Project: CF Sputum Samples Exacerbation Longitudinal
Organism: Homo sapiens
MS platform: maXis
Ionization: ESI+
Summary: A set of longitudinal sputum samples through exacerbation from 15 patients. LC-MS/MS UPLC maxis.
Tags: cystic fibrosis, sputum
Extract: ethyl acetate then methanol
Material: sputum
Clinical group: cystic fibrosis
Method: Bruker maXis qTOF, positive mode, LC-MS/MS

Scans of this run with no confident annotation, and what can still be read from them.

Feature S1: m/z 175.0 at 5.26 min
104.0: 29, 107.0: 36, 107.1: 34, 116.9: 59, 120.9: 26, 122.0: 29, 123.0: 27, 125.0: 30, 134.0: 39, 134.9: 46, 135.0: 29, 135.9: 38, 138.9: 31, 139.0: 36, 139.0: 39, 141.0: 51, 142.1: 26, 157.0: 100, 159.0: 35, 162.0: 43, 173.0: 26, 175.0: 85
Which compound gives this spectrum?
Reads as inorganic or metal-containing ion.

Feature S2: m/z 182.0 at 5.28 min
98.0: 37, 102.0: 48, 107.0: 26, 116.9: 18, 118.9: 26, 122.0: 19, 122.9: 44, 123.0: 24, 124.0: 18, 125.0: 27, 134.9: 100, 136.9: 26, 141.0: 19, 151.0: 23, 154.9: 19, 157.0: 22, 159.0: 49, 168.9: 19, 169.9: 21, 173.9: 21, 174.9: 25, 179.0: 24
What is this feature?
Reads as inorganic or metal-containing ion.

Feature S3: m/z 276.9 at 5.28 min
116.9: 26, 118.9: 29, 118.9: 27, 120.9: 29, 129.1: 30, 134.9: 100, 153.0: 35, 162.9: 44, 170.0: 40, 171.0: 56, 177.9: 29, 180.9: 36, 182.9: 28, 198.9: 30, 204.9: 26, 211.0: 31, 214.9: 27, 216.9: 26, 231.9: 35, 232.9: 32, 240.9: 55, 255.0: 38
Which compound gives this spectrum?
Reads as inorganic or metal-containing ion.

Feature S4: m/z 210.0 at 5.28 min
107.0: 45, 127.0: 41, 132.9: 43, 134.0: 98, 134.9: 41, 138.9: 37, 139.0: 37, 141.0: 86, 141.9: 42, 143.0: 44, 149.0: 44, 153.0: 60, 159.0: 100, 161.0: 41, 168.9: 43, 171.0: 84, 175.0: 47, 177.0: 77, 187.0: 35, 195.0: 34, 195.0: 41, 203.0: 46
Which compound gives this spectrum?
Reads as inorganic or metal-containing ion.

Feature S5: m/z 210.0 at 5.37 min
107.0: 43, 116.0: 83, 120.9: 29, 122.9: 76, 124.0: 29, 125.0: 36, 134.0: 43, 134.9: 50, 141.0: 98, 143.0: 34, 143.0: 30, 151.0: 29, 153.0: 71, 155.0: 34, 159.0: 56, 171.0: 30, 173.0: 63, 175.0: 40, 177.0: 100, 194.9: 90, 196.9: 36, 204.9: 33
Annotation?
Reads as inorganic or metal-containing ion.

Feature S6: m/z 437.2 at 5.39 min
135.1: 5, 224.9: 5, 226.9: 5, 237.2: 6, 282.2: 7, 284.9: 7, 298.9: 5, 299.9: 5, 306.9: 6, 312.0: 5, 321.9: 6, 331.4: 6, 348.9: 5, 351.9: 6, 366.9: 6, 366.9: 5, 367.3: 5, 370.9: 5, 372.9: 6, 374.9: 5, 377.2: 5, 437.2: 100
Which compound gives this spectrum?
Ion formula probably C24H30NaO6+. Another ion of the same compound would help confirm this.

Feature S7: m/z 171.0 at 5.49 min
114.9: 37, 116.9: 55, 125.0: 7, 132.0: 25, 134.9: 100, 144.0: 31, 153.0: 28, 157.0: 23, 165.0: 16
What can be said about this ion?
Reads as inorganic or metal-containing ion. A better scan would help confirm this.

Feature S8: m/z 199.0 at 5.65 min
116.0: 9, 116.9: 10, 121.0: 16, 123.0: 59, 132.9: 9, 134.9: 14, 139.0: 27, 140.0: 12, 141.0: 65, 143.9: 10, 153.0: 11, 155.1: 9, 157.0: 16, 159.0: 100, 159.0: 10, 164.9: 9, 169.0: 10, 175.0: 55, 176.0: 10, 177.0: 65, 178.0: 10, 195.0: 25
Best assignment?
Reads as inorganic or metal-containing ion.

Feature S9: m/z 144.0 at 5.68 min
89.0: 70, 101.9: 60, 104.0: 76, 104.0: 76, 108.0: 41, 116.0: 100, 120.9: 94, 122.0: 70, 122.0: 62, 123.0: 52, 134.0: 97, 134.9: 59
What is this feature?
Reads as inorganic or metal-containing ion.

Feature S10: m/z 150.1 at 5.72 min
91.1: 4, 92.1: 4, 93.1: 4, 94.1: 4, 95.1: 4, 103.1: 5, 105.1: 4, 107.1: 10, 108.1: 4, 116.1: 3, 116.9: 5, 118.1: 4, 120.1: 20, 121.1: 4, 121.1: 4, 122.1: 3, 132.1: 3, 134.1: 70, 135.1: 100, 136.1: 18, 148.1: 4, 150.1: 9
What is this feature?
The ion is C10H16N+.

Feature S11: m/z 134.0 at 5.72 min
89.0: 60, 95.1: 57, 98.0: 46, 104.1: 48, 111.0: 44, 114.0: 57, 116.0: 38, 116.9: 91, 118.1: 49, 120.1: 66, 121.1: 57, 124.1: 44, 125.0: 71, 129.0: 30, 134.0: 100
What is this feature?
Reads as inorganic or metal-containing ion. A better scan would help confirm this.

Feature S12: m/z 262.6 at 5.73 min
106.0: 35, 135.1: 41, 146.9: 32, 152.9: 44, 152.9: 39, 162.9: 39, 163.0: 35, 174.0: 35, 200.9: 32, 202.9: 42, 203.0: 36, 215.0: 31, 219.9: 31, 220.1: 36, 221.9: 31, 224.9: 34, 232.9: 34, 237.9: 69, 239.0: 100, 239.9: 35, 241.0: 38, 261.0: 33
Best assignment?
Reads as inorganic or metal-containing ion.

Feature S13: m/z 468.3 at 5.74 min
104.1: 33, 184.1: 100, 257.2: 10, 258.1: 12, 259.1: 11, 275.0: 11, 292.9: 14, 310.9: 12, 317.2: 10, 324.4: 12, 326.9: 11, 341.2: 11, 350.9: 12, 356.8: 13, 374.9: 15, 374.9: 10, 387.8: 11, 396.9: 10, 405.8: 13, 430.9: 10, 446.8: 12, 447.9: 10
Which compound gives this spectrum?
Ion formula probably C22H47NO7P+.

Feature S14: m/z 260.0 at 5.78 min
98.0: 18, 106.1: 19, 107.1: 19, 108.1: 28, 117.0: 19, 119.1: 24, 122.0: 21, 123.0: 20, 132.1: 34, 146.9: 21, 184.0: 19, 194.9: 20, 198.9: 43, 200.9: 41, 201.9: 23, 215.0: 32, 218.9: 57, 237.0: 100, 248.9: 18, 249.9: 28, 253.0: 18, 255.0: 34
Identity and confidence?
Reads as inorganic or metal-containing ion.

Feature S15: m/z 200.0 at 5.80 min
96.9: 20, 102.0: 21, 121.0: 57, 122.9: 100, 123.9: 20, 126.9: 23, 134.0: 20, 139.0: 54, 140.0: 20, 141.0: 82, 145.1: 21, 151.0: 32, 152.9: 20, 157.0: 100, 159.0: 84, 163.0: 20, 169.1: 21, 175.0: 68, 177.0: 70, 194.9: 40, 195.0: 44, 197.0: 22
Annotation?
Reads as inorganic or metal-containing ion.

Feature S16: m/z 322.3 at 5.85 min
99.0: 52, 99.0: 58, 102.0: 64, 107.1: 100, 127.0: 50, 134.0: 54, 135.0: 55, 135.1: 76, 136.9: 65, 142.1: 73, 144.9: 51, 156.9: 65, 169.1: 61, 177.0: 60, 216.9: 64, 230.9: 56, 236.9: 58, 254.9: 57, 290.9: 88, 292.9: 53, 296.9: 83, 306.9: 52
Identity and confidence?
Ion formula probably C20H36NO2+. A better scan would help confirm this.

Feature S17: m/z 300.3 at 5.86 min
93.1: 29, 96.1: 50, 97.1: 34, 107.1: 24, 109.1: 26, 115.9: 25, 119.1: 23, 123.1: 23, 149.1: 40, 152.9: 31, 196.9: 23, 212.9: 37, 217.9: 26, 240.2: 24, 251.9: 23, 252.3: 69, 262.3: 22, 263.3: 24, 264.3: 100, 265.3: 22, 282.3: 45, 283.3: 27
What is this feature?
Ion formula probably C18H38NO2+. A better scan would help confirm this.

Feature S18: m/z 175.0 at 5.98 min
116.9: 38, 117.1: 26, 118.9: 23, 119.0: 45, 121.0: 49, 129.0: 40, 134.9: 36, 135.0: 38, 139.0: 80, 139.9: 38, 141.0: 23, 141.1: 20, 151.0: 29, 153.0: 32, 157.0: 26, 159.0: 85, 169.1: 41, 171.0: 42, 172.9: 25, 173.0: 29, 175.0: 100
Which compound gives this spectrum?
Reads as inorganic or metal-containing ion.

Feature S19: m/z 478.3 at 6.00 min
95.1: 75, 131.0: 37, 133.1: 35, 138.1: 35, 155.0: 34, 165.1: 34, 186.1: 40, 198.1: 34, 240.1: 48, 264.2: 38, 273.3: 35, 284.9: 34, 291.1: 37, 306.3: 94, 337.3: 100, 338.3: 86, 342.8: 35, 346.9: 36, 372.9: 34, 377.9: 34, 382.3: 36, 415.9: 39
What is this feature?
Ion formula probably C23H45NO7P+. A better scan would help confirm this.

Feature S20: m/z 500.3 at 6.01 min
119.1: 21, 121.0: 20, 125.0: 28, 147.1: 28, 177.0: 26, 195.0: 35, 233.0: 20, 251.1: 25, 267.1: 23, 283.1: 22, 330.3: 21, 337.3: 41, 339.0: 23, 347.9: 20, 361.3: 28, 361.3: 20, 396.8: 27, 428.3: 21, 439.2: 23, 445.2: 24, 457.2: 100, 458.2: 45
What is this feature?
Ion formula probably C23H44NNaO7P+. Another ion of the same compound would help confirm this.

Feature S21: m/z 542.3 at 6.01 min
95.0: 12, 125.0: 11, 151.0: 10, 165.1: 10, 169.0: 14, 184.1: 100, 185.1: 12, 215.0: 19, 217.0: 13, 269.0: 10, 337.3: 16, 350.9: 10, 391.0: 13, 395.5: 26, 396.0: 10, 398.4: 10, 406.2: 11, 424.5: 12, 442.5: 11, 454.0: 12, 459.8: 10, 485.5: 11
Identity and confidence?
A weak lead: LPC 20:5, C28H48NO7P, [M+H]+.

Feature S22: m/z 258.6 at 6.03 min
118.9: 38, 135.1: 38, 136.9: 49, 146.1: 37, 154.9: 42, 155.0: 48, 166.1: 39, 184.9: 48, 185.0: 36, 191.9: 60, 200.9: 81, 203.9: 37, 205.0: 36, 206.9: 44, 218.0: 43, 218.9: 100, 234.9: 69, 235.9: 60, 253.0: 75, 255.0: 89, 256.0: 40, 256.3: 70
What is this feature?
Reads as inorganic or metal-containing ion.
